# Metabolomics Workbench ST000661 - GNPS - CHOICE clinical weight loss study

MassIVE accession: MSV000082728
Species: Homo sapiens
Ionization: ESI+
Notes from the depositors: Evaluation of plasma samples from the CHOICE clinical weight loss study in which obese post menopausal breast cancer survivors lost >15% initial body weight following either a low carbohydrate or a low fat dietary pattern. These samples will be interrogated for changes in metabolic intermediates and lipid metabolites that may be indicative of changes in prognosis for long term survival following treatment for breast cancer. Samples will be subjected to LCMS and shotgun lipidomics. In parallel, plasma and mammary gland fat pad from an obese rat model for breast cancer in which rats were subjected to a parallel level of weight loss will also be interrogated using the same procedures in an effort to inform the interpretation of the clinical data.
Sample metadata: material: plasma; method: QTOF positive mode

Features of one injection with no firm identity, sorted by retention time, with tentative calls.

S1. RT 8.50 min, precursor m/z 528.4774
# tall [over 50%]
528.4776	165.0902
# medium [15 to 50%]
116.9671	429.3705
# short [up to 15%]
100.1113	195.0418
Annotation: Ion formula probably C35H62NO2+. A better scan would help confirm this. (p = 0.72)

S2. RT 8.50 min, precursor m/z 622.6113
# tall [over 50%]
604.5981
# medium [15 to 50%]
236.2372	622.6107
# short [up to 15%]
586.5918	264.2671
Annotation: Composition C40H80NO3+; not identified further. A better scan would help confirm this.

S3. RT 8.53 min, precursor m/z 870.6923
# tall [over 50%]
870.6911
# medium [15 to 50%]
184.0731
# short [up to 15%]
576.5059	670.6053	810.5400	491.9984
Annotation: C50H97NO8P+; most likely C50H96NO8P as [M+H]+. No structure assigned. (p = 0.81)
